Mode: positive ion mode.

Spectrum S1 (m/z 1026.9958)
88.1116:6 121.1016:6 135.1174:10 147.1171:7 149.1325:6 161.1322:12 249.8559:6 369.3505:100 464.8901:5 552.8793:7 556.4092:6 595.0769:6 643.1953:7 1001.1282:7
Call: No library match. No confident formula. Small ions: 161.1322 C12H17+, 147.1171 C11H15+, 135.1174 C10H15+.

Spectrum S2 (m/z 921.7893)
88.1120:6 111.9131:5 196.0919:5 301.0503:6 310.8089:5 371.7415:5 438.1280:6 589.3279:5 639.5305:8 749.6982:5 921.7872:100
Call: Ion formula C58H106NaO6+; adduct and structure open. This ion alone may not settle the call.

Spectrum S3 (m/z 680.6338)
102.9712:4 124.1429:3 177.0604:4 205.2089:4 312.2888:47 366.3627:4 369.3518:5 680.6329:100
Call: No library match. Tentative formulas, best first: C46H82NO2+ (score 0.75, explains 49%).

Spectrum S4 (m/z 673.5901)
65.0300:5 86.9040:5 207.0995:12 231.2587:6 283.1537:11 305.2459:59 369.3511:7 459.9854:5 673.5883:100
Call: Tentatively the lipid CE 18:1 (C45H78O2, [M+Na]+).

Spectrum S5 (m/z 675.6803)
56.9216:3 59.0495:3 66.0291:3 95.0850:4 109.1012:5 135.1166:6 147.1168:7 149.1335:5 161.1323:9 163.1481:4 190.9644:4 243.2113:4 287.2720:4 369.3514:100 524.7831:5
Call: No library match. Tentative formulas, best first: C49H87+ (score 0.78, explains 65%). If right, neutral C49H86, [M+H]+. Small ions: 161.1323 C12H17+, 147.1168 C11H15+, 135.1166 C10H15+.

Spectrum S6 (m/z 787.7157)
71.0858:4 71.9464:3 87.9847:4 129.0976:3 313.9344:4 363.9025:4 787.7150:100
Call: Ion formula C49H96NaO5+; adduct and structure open. This ion alone may not settle the call.

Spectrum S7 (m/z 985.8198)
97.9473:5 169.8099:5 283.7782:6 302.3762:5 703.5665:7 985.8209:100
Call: Ion formula C63H110NaO6+; adduct and structure open. This ion alone may not settle the call.

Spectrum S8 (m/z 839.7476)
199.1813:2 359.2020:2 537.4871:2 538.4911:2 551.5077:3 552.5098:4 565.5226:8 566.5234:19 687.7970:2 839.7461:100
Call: Ion formula C53H100NaO5+; adduct and structure open. This ion alone may not settle the call.

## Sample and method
Organism or sample type: Homo sapiens
Instrument: Thermo Q Exactive Orbitrap
Preparation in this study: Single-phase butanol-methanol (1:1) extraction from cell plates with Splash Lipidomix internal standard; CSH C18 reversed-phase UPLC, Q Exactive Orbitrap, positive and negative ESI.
Material: LNCaP AI cells
Extract: butanol-methanol (1:1)
Strain: LNCaP AI
Method: positive polarity, reversed-phase C18
Sample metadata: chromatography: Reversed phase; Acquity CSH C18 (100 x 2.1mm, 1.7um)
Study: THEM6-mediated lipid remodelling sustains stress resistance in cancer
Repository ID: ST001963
